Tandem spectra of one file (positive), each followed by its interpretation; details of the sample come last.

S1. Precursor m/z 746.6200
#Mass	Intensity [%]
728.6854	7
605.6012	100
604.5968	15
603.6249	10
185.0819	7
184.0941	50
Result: Ion formula probably C42H86N2O6P+. What was isolated is the M+1 isotope of that ion. Elutes at 21.4 min.

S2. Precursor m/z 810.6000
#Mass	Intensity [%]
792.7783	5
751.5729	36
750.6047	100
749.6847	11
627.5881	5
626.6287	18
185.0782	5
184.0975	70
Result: Ion formula probably C46H85NO8P+. A better scan would help confirm this. Elutes at 21.2 min.

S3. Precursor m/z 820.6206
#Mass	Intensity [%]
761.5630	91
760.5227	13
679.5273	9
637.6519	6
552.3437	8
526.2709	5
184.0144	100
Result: Ion formula probably C48H87NO7P+. A better scan would help confirm this. Elutes at 21.7 min.

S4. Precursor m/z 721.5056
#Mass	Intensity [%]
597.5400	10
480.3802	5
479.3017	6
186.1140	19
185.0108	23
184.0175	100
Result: Ion formula probably C38H73O12+. A better scan would help confirm this. Some main peaks are unassigned, so the spectrum may be mixed. Elutes at 21.4 min.

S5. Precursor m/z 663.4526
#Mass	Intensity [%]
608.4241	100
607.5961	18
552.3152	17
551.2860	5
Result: Composition C42H64O4P+; not identified further. A better scan would help confirm this. Elutes at 21.4 min.

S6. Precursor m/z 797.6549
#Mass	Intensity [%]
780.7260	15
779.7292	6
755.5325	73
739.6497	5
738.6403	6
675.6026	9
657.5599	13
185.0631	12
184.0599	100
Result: Ion formula probably C46H90N2O6P+. A better scan would help confirm this. Elutes at 21.6 min.

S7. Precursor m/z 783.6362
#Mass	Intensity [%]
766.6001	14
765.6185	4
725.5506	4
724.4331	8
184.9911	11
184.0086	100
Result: Composition C45H88N2O6P+; not identified further. A better scan would help confirm this. Elutes at 20.8 min.

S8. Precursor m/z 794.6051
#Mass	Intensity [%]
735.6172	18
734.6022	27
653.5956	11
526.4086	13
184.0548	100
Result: Ion formula probably C46H85NO7P+. A better scan would help confirm this. Some main peaks are unassigned, so the spectrum may be mixed. Elutes at 21.7 min.

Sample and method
Species: Homo sapiens
MS platform: LTQ Velos ETD
Study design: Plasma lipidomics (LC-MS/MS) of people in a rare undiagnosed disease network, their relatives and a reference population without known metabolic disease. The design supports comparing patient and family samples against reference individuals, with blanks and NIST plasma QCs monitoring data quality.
Method: LC-MS/MS lipidomics positive mode
Material: blood plasma
Clinical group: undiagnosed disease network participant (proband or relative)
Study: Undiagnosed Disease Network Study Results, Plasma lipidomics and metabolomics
